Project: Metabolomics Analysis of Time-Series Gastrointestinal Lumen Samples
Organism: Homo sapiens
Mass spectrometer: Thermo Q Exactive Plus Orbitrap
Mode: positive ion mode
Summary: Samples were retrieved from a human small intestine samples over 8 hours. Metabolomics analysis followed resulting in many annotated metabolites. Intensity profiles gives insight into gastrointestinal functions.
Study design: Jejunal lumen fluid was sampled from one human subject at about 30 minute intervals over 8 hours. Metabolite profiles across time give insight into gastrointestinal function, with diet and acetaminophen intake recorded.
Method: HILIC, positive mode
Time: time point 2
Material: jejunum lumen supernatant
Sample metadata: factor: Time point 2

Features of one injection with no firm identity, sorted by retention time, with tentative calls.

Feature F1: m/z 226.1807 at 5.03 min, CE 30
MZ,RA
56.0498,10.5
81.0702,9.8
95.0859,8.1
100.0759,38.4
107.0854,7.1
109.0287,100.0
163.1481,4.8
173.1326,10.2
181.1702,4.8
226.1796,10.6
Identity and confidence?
Ion formula probably C13H24NO2+. The spectrum may be mixed.
Annotated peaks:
  m/z 226.1796 precursor
  m/z 173.1326 C13H17+ loss of 2 H2O + NH3
  m/z 163.1481 C12H19+ loss of CH5NO2
  m/z 109.0287 C6H5O2+ loss of C7H19N
  m/z 107.0854 C8H11+ loss of C5H13NO2
  m/z 100.0759 C5H10NO+ loss of C8H14O
  m/z 95.0859 C7H11+ loss of C6H13NO2
  m/z 81.0702 C6H9+ loss of C7H15NO2
  m/z 56.0498 C3H6N+ loss of C10H18O2

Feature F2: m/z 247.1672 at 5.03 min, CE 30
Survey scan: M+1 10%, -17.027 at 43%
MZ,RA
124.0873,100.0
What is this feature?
Ion formula probably C12H19N6+.
Annotated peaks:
  m/z 124.0873 C6H10N3+ loss of C6H9N3

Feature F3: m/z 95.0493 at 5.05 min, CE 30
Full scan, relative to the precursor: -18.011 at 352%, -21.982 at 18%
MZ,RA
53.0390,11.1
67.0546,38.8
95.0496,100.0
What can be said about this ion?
Likely formula C6H6O ([M+H]+, ion C6H7O+).
Annotated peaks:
  m/z 95.0496 precursor
  m/z 67.0546 C5H7+ loss of CO
  m/z 53.0390 C4H5+ loss of C2H2O
Ranked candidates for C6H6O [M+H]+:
  Phenol, Oc1ccccc1, p=0.41
  bicyclo[2.2.0]hex-5-en-2-one, O=C1CC2C=CC12, p=0.04
  not listed, p=0.55
